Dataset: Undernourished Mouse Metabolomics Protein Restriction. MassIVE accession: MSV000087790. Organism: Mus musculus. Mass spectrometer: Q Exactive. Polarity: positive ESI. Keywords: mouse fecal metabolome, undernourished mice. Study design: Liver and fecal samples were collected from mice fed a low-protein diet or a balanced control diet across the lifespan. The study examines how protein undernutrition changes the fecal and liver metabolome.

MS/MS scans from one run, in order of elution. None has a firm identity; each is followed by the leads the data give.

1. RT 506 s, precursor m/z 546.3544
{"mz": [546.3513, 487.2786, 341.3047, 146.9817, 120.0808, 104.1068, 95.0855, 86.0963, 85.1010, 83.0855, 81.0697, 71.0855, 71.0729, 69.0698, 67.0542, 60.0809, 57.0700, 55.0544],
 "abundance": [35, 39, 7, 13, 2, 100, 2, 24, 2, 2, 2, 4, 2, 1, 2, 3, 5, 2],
 "annotation": ["precursor", "C23H45NaO7P+ (loss of C3H9N)", "C21H41O3+", "C2H5NaO4P+", "", "C5H14NO+", "", "C5H12N+", "", "", "", "", "", "", "", "", "C4H9+", ""]}
What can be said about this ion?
Ion C26H54NNaO7P+, likely [M+Na]+ of C26H54NO7P; structure open. Likely class: Glycerophospholipids.

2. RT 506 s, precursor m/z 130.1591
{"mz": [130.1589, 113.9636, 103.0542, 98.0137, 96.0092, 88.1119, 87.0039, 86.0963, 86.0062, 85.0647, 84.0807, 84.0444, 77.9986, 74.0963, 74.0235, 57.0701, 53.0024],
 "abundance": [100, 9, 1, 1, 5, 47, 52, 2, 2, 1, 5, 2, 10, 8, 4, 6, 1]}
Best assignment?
Composition C8H20N+; not identified further.

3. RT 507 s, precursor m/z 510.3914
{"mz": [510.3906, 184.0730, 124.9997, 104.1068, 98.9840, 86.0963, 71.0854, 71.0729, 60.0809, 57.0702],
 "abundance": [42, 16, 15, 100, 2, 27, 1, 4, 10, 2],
 "annotation": ["precursor", "C5H15NO4P+", "C2H6O4P+", "C5H14NO+", "", "C5H12N+", "", "", "C3H10N+", ""]}
Which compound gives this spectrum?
Ion C26H57NO6P+, likely [M+H]+ of C26H56NO6P; structure open.

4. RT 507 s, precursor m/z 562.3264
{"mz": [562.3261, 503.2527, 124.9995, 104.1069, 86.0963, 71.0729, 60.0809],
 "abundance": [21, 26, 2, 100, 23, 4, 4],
 "annotation": ["precursor", "C23H45KO7P+ (loss of C3H9N)", "", "C5H14NO+", "C5H12N+", "", ""]}
Best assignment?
Tentatively the lipid LPC 18:0 (C26H54NO7P, [M+K]+).

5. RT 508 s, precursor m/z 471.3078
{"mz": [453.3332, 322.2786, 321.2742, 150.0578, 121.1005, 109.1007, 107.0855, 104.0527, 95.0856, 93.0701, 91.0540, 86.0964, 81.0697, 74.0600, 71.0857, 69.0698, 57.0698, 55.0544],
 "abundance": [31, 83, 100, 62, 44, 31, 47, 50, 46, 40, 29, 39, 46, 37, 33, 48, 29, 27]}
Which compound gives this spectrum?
Small ions: 121.1005 C9H13+, 109.1007 C8H13+, 107.0855 C8H11+, 95.0856 C7H11+, 93.0701 C7H9+, 91.0540 C7H7+, 86.0964 C5H12N+, 81.0697 C6H9+, 74.0600 C3H8NO+, 71.0857 C5H11+, 69.0698 C5H9+, 57.0698 C4H9+, 55.0544 C4H7+. Possible markers: 91.0540 (benzyl or tropylium), 86.0964 (leucine or isoleucine immonium). Formula: undetermined. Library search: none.

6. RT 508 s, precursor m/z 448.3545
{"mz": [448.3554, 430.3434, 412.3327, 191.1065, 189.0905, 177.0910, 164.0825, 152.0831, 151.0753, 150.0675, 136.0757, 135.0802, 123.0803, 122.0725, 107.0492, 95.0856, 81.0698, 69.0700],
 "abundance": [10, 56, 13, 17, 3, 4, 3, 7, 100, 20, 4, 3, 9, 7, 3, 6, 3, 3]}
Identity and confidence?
Mass differences fit H2O to 430.3434, 2 H2O to 412.3327. Formula candidates: C26H46N3O3+ (100% of fragment height). The first would be C26H45N3O3 as [M+H]+. If C26H46N3O3+: main product ions: 430.3434 C26H44N3O2+, 412.3327 C26H42N3O+, 191.1065 C12H15O2+, 177.0910 C11H13O2+, 151.0753 C9H11O2+, 123.0803 C8H11O+, 95.0856 C7H11+. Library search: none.

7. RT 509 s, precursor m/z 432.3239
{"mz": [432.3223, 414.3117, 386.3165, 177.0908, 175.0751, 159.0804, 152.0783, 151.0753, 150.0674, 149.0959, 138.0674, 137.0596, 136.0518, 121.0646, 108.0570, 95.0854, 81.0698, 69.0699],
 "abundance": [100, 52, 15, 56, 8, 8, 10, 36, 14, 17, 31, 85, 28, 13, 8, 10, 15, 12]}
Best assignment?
Small ions: 149.0959 C10H13O+, 121.0646 C8H9O+, 95.0854 C7H11+, 81.0698 C6H9+, 69.0699 C5H9+. Formula candidates: C23H47NO4P+ (96% of fragment height). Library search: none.

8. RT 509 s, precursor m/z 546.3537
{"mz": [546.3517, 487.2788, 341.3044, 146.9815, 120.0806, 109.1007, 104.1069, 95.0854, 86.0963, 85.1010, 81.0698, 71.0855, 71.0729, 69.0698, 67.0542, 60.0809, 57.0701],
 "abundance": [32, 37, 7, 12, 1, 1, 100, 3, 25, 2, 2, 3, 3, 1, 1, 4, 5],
 "annotation": ["precursor", "C23H45NaO7P+ (loss of C3H9N)", "C21H41O3+", "C2H5NaO4P+", "", "", "C5H14NO+", "", "C5H12N+", "", "", "", "", "", "", "C3H10N+", "C4H9+"]}
Best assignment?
Ion C26H54NNaO7P+, likely [M+Na]+ of C26H54NO7P; structure open.

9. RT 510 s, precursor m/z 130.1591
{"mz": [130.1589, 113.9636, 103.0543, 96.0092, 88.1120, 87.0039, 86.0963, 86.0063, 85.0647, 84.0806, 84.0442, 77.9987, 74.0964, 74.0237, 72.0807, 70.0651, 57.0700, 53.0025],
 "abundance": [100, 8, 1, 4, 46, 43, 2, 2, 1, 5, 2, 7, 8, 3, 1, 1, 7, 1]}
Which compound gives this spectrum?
Composition C8H20N+; not identified further.

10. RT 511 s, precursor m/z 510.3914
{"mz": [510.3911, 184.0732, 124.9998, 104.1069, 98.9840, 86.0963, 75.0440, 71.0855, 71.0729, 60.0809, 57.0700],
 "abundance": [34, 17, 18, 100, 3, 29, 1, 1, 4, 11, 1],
 "annotation": ["precursor", "C5H15NO4P+", "C2H6O4P+", "C5H14NO+", "", "C5H12N+", "", "", "", "C3H10N+", ""]}
Best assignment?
Ion C26H57NO6P+, likely [M+H]+ of C26H56NO6P; structure open. Likely class: Glycerophospholipids.

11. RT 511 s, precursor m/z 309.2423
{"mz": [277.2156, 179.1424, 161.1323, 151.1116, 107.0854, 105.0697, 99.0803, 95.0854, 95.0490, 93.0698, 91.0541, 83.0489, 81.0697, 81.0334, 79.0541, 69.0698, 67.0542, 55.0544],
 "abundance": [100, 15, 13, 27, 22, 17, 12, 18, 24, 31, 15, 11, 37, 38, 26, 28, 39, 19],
 "annotation": ["C18H29O2+ (loss of CH4O)", "C12H19O+", "C12H17+", "C10H15O+", "C8H11+", "C8H9+", "C6H11O+", "C7H11+", "C6H7O+", "C7H9+", "C7H7+", "C5H7O+", "C6H9+", "C5H5O+", "C6H7+", "C5H9+", "C5H7+", "C4H7+"]}
Annotation?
Tentatively the lipid FA 18:3;O methyl ester (C19H32O3, [M+H]+).

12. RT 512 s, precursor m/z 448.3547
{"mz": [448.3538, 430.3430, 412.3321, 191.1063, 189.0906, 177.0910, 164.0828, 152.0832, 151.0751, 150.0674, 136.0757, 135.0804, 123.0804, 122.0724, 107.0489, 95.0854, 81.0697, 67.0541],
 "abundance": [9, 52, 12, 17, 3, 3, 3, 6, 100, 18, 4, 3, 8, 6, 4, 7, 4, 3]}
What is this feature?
Mass differences fit H2O to 430.3430. Formula candidates: C26H46N3O3+ (100% of fragment height). The first would be C26H45N3O3 as [M+H]+. If C26H46N3O3+: fragment formulas: 430.3430 C26H44N3O2+, 412.3321 C26H42N3O+, 191.1063 C12H15O2+, 151.0751 C9H11O2+, 123.0804 C8H11O+, 95.0854 C7H11+. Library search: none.

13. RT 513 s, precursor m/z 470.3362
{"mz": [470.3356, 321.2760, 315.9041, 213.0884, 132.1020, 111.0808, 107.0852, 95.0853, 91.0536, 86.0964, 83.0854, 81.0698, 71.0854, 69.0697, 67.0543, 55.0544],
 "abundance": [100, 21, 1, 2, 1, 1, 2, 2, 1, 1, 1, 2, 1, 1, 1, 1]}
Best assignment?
Small ions: 107.0852 C8H11+, 95.0853 C7H11+, 91.0536 C7H7+, 86.0964 C5H12N+, 81.0698 C6H9+, 69.0697 C5H9+, 67.0543 C5H7+, 55.0544 C4H7+. Formula: undetermined. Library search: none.

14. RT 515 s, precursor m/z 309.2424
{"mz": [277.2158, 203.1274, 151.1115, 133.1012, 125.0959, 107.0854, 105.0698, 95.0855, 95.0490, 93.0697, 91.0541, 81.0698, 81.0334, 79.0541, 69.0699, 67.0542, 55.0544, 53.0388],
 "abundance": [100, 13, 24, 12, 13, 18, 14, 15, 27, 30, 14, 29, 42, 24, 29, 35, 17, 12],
 "annotation": ["C18H29O2+ (loss of CH4O)", "", "C10H15O+", "C10H13+", "C8H13O+", "C8H11+", "C8H9+", "C7H11+", "C6H7O+", "C7H9+", "C7H7+", "C6H9+", "C5H5O+", "C6H7+", "C5H9+", "C5H7+", "C4H7+", "C4H5+"]}
Best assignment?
Tentatively the lipid FA 18:3;O methyl ester (C19H32O3, [M+H]+).

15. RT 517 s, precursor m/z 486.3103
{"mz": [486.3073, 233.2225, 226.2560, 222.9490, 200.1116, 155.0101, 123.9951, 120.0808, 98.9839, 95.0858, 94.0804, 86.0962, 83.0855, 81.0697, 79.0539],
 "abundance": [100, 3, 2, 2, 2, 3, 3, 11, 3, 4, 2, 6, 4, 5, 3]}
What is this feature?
Small ions: 120.0808 C8H10N+, 95.0858 C7H11+, 86.0962 C5H12N+, 83.0855 C6H11+, 81.0697 C6H9+, 79.0539 C6H7+. Possible markers: 120.0808 (phenylalanine immonium), 86.0962 (leucine or isoleucine immonium). Formula: undetermined. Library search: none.

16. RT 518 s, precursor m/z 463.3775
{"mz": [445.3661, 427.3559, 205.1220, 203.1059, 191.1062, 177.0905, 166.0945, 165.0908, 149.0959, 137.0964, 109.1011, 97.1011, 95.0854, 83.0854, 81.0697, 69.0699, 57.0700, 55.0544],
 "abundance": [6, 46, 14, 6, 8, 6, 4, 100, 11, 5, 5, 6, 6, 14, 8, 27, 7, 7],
 "annotation": ["C29H49O3+ (loss of H2O)", "C29H47O2+ (loss of 2 H2O)", "C13H17O2+", "C13H15O2+", "C12H15O2+", "C11H13O2+", "", "C10H13O2+", "C10H13O+", "C9H13O+", "C8H13+", "C7H13+", "C7H11+", "C6H11+", "C6H9+", "C5H9+", "C4H9+", "C4H7+"]}
What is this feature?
[M+H]+ of C29H50O4; a weak lead is Cc1c(C)c2c(c(C)c1O)CCC(C)(CCCC(C)CCCC(C)(O)CCCC(C)(C)O)O2 or something close to it.
Possible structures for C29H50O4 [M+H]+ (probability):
- 15% Cc1c(C)c2c(c(C)c1O)CCC(C)(CCCC(C)CCCC(C)(O)CCCC(C)(C)O)O2
- 5% Cc1c(C)c2c(c(C)c1O)CCC(C)(CCCC(C)CC(O)CC(C)CCCC(C)(C)O)O2
- 80% something else

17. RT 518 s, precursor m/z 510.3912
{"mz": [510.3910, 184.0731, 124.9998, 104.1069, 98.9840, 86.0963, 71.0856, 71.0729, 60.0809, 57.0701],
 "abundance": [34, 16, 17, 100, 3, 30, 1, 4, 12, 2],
 "annotation": ["precursor", "C5H15NO4P+", "C2H6O4P+", "C5H14NO+", "", "C5H12N+", "", "", "C3H10N+", ""]}
Annotation?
Ion C26H57NO6P+, likely [M+H]+ of C26H56NO6P; structure open.

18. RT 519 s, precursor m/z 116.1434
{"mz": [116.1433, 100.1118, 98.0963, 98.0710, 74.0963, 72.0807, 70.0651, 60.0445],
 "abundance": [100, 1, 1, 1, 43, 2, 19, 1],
 "annotation": ["precursor", "", "", "", "C4H12N+ (loss of C3H6)", "C4H10N+ (loss of C3H8)", "", ""]}
Best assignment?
Ion C7H18N+, likely [M+H]+ of C7H17N; structure open. Likely class: Organonitrogen compounds.
Possible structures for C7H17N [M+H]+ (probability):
- 17% Butylisopropylamine, CCCCNC(C)C
- 3% methanidyl(dipropyl)azanium, [CH2-][NH+](CCC)CCC
- 80% something else

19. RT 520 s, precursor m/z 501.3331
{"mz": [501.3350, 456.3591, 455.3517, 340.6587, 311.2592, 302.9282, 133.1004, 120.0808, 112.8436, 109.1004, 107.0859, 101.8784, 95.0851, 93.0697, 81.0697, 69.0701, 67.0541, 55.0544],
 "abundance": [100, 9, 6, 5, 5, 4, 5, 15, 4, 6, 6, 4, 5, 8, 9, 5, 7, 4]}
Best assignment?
Small ions: 133.1004 C10H13+, 120.0808 C8H10N+, 107.0859 C8H11+, 95.0851 C7H11+, 93.0697 C7H9+, 81.0697 C6H9+, 69.0701 C5H9+, 67.0541 C5H7+, 55.0544 C4H7+. Possible markers: 120.0808 (phenylalanine immonium). Formula: undetermined. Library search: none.

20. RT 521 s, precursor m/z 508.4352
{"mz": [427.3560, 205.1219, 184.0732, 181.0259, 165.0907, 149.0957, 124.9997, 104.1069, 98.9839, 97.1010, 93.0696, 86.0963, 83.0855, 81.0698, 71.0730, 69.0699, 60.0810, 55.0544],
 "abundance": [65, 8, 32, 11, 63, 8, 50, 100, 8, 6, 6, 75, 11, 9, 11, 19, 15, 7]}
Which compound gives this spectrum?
Formula candidates: C31H58NO4+ (83% of fragment height). If C31H58NO4+: fragment formulas: 427.3560 C29H47O2+, 205.1219 C13H17O2+, 165.0907 C10H13O2+, 149.0957 C10H13O+, 97.1010 C7H13+, 93.0696 C7H9+, 83.0855 C6H11+, 81.0698 C6H9+, 69.0699 C5H9+, 55.0544 C4H7+. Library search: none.

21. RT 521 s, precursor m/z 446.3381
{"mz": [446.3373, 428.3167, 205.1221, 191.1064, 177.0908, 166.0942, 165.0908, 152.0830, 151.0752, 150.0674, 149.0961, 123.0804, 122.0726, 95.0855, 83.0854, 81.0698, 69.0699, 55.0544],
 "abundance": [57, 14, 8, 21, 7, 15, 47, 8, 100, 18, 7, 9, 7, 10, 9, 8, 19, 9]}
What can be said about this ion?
Formula candidates: C26H44N3O3+ (90% of fragment height); C24H49NO4P+ (86% of fragment height). The first would be C26H43N3O3 as [M+H]+. If C26H44N3O3+: assigned ions: 205.1221 C13H17O2+, 191.1064 C12H15O2+, 177.0908 C11H13O2+, 165.0908 C10H13O2+, 151.0752 C9H11O2+, 149.0961 C10H13O+, 123.0804 C8H11O+, 95.0855 C7H11+, 83.0854 C6H11+, 81.0698 C6H9+, 69.0699 C5H9+, 55.0544 C4H7+. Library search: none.

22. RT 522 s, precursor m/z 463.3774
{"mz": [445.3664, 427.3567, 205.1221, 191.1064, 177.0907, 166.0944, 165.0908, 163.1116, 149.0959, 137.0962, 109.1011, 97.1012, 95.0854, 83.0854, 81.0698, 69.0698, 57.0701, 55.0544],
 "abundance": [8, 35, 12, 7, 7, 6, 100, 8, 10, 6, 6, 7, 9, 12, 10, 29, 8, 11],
 "annotation": ["C29H49O3+ (loss of H2O)", "C29H47O2+ (loss of 2 H2O)", "C13H17O2+", "C12H15O2+", "C11H13O2+", "", "C10H13O2+", "C11H15O+", "C10H13O+", "C9H13O+", "C8H13+", "C7H13+", "C7H11+", "C6H11+", "C6H9+", "C5H9+", "C4H9+", "C4H7+"]}
Identity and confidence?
[M+H]+ of C29H50O4; a weak lead is Cc1c(C)c2c(c(C)c1O)CCC(C)(CCCC(C)CCCC(C)(O)CCCC(C)(C)O)O2 or something close to it.
Possible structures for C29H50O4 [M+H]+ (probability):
- 15% Cc1c(C)c2c(c(C)c1O)CCC(C)(CCCC(C)CCCC(C)(O)CCCC(C)(C)O)O2
- 5% Cc1c(C)c2c(c(C)c1O)CCC(C)(CCCC(C)CC(O)CC(C)CCCC(C)(C)O)O2
- 80% something else

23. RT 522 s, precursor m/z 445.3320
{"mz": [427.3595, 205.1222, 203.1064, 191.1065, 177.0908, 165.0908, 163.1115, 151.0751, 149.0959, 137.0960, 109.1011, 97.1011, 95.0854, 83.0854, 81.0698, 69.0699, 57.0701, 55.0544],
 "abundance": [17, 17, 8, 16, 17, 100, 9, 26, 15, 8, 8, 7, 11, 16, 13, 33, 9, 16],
 "annotation": ["", "C13H17O2+", "C13H15O2+", "C12H15O2+", "C11H13O2+", "C10H13O2+", "C11H15O+", "C9H11O2+", "C10H13O+", "C9H13O+", "C8H13+", "C7H13+", "C7H11+", "C6H11+", "C6H9+", "C5H9+", "C4H9+", "C4H7+"]}
What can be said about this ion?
Ion formula probably C28H45O4+. A better scan would help confirm this.

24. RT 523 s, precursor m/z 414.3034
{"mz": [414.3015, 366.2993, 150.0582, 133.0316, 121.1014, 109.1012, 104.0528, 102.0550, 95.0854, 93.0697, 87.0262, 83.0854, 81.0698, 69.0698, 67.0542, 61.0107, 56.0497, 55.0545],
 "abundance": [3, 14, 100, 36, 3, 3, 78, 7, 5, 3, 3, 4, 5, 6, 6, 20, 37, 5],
 "annotation": ["precursor", "C22H40NO3+ (loss of CH4S)", "C5H12NO2S+", "C5H9O2S+", "", "", "C4H10NS+", "C4H8NO2+", "C7H11+", "", "", "", "C6H9+", "C5H9+", "C5H7+", "C2H5S+", "C3H6N+", "C4H7+"]}
Identity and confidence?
Likely the lipid FA 18:1 amide of methionine (C23H43NO3S, [M+H]+).

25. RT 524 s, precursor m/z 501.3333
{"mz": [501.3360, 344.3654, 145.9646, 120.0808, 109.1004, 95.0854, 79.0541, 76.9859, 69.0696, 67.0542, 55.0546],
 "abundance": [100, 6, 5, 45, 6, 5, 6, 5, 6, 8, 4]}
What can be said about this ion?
Small ions: 120.0808 C8H10N+, 95.0854 C7H11+, 79.0541 C6H7+, 69.0696 C5H9+, 67.0542 C5H7+, 55.0546 C4H7+. Possible markers: 120.0808 (phenylalanine immonium). Formula: undetermined. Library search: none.
